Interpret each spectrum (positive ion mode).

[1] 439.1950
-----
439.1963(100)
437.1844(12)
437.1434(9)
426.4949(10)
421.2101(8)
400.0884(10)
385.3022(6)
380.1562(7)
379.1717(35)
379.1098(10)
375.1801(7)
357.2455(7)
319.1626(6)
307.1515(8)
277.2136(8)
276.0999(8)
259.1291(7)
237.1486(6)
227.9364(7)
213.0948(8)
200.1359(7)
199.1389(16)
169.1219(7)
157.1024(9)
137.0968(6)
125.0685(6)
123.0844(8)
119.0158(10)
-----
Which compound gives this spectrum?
Precursor loses C2H4O2 to 379.1717, CH2O2 + H2O to 375.1801, C5H8O4 to 307.1515. Fragments with one fitting formula: 137.0968 C9H13O+. No confident formula. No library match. It comes off at 4.3 min.

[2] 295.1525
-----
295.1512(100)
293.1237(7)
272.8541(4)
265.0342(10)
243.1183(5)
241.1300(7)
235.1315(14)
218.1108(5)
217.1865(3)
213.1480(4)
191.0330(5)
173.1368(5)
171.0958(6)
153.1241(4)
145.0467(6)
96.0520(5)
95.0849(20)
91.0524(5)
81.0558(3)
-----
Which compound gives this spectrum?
Ion formula probably C14H24NaO5+. A better scan would help confirm this. It comes off at 4.3 min.

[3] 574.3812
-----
574.3759(45) = precursor
572.8395(11)
571.2202(11)
567.4875(7)
558.3492(12) = C25H52NO12+ loss of CH4
557.3591(16)
500.3676(10)
483.9447(7)
431.3320(6)
427.7755(9)
384.2138(7)
356.2038(6)
336.1595(7)
305.8701(13)
281.1631(10) = C15H23NO4+•
275.1801(7) = C21H23+
255.1671(9)
195.1124(6)
164.9166(6)
144.1097(6)
143.1062(100) = C8H15O2+
137.0971(6)
137.0603(6) = C8H9O2+
133.0859(27) = C6H13O3+
133.0640(6) = C9H9O+
132.9131(7)
117.0839(7)
89.0585(13)
-----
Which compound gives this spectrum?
Ion formula probably C26H56NO12+. It comes off at 4.3 min.

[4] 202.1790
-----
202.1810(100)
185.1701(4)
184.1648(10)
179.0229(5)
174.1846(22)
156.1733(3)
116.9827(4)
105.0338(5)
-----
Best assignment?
Ion formula probably C11H24NO2+. It comes off at 4.3 min.

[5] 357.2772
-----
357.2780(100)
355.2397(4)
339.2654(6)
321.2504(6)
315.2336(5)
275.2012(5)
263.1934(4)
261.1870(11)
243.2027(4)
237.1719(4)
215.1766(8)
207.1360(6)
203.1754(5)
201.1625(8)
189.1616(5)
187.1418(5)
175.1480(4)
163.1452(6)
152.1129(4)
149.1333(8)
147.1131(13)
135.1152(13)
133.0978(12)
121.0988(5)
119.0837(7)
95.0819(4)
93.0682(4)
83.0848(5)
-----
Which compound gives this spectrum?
Ion formula probably C24H37O2+. It comes off at 4.3 min.

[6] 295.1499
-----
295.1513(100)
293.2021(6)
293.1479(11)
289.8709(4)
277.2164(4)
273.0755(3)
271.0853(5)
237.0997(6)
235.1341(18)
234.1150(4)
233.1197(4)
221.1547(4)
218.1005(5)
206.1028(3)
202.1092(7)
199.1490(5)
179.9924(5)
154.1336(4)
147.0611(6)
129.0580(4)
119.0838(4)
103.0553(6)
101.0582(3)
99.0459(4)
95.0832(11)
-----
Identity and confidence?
Ion formula probably C14H24NaO5+. A better scan would help confirm this. It comes off at 4.3 min.

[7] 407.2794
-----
407.2747(21) = precursor
389.2663(100) = C24H37O4+ loss of H2O
372.2639(21) = C24H36O3+•
371.2556(45) = C24H35O3+ loss of 2 H2O
369.2390(14)
354.2499(19)
353.2450(88) = C24H33O2+ loss of 3 H2O
335.2511(13)
307.2455(36) = C16H35O5+
295.2068(13) = C21H27O+
283.1010(9)
251.1686(8)
245.1510(18)
243.1355(63)
239.1825(21)
231.1358(12)
227.1522(9)
225.1649(11)
221.1270(10)
213.1584(17)
213.1295(12)
200.1501(8)
197.1313(10) = C15H17+
184.1230(10)
169.1063(8)
143.0858(13) = C11H11+
83.0491(9) = C5H7O+
81.0685(8)
-----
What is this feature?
C24H39O5+; most likely C24H38O5 as [M+H]+. No structure assigned. It comes off at 4.4 min.
Candidates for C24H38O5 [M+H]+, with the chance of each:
  3-alpha-7-beta-12-keto, CC(CCC(=O)O)C1CCC2C3C(O)CC4CC(O)CCC4(C)C3CC(=O)C12C 0.26
  CC1CCC(=O)OC2CC3C4C(O)CC5CC(O)CCC5(C)C4CC(O)C3(C)C12 0.05
  3alpha,12beta-Dihydroxy-11-oxo-5beta-cholan-24-oic Acid, CC(CCC(=O)O)C1CCC2C3CCC4CC(O)CCC4(C)C3C(=O)C(O)C12C 0.04
  not listed 0.65

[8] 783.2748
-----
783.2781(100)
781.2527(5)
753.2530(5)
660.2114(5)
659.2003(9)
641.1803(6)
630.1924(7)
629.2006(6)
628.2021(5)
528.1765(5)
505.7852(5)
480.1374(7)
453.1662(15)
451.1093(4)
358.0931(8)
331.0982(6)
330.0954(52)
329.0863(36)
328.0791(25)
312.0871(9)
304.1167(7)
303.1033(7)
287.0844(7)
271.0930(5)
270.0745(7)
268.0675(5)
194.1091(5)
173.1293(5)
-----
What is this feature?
No confident formula. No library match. It comes off at 4.4 min.

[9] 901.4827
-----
901.4728(5) = precursor
756.4277(4)
755.4202(7) = C39H63O14+
739.4370(6) = C43H63O10+
593.3676(12) = C33H53O9+
577.3752(4) = C33H53O8+
471.1656(6) = C25H27O9+
432.3193(34)
431.3145(100) = C27H43O4+
415.3144(4)
414.3103(17)
413.3041(46) = C27H41O3+
395.2940(7) = C27H39O2+
310.1192(6)
309.1169(32) = C12H21O9+
283.2398(5) = C21H31+
273.0949(10) = C12H17O7+
271.2058(34) = C19H27O+
253.1949(24) = C19H25+
147.0638(29)
145.0478(5)
129.0523(19)
85.0271(6)
-----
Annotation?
[M+H]+ of C45H72O18; a weak lead is CC1OC(OC2C(OC3CCC4(C)C(=CCC5C4CCC4(C)C5CC5OC6(CCC(CO)CO6)C(C)C54)C3)OC(CO)C(O)C2OC2OC(CO)C(O)C(O)C2O)C(O)C(O)C1O or something close to it. It comes off at 4.4 min.

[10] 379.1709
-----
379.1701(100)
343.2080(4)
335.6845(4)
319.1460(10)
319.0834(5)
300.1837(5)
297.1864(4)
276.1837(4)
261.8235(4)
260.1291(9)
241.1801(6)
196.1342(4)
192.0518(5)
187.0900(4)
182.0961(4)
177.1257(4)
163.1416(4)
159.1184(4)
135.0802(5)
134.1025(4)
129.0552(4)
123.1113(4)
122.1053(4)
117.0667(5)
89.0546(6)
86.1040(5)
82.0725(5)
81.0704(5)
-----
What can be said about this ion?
Ion formula probably C18H28NaO7+. A better scan would help confirm this. It comes off at 4.5 min.

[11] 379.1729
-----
379.1727(100) = precursor
376.9968(7)
376.9504(6)
321.1708(7) = C18H25O5+ loss of H3NaO2
320.1492(10)
319.1508(30) = C16H24NaO5+ loss of C2H4O2
301.1664(18)
300.1939(10)
299.1801(9)
297.2234(5)
241.1427(5) = C13H21O4+
238.1514(6)
237.1510(23)
219.0620(6) = C10H12NaO4+
209.9460(5)
183.1140(6)
182.1242(7)
178.1322(5)
177.1273(22) = C12H17O+
135.1177(7)
129.0744(6)
126.1005(5)
121.1003(61) = C9H13+
119.0876(11)
99.0402(5)
96.0448(7)
94.0736(6)
93.0685(6)
-----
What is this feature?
Ion formula probably C18H28NaO7+. It comes off at 4.5 min.

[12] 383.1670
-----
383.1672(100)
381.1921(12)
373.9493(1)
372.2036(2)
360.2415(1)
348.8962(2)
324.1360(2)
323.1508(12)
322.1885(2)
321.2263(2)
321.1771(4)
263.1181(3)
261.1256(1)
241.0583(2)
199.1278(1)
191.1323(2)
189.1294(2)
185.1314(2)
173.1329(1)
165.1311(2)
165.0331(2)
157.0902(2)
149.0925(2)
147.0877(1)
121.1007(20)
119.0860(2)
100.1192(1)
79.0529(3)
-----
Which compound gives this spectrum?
Ion formula probably C17H28NaO8+. It comes off at 4.6 min.

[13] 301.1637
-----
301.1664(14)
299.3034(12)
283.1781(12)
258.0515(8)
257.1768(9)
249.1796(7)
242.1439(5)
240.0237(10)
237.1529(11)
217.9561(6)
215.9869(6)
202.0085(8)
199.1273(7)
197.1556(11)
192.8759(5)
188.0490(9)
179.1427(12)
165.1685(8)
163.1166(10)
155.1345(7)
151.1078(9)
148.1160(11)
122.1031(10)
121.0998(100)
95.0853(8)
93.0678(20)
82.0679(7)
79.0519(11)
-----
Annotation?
Composition C15H25O6+; not identified further. A better scan would help confirm this. It comes off at 4.6 min.

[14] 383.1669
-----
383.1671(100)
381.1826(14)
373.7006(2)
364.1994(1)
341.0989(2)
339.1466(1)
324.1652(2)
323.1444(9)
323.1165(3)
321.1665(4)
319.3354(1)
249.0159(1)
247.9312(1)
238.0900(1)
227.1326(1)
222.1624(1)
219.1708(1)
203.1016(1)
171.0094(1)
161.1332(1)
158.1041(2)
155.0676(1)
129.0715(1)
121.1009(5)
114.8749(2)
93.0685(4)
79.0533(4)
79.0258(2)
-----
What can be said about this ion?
Ion formula probably C17H28NaO8+. It comes off at 4.6 min.

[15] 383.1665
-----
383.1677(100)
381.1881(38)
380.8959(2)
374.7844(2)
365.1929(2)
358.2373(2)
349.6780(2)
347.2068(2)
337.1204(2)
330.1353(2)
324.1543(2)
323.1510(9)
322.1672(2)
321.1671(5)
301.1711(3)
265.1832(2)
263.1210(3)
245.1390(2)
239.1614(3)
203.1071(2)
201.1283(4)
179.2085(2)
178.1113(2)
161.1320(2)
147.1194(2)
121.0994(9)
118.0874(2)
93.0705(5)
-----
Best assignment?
Ion formula probably C17H28NaO8+. A better scan would help confirm this. It comes off at 4.6 min.

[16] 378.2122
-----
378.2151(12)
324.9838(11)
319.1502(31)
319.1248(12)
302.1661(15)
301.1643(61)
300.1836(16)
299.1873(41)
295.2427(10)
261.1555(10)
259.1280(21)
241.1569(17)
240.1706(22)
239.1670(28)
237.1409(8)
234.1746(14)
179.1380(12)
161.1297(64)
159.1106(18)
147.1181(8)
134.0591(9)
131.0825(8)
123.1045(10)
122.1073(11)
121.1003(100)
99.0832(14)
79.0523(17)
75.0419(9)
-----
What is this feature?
Composition C17H32NO8+; not identified further. A better scan would help confirm this. It comes off at 4.6 min.

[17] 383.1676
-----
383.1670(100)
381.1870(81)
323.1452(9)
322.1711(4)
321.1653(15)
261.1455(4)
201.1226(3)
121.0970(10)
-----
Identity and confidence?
Ion formula probably C17H28NaO8+. A better scan would help confirm this. It comes off at 4.6 min.

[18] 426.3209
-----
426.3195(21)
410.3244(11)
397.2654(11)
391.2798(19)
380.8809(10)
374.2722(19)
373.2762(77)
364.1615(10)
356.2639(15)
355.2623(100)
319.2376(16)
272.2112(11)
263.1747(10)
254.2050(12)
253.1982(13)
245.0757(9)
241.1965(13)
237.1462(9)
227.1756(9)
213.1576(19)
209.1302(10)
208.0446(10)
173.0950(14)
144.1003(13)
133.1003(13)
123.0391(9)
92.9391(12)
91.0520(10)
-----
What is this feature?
[M+NH4]+ of C24H40O5; a weak lead is cholic acid, CC(CCC(=O)O)C1CCC2C3C(O)CC4CC(O)CCC4(C)C3CC(O)C12C or something close to it. It comes off at 4.6 min.

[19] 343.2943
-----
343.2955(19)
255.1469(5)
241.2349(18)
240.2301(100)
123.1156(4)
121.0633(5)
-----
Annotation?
Composition C19H39N2O3+; not identified further. A better scan would help confirm this. It comes off at 4.6 min.

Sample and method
Organism or sample type: Homo sapiens
Mass spectrometer: maXis impact HD
Sample: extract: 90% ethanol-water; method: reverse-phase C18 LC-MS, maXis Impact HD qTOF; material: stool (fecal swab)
Project: American Gut Phase 1 - Metabolomics
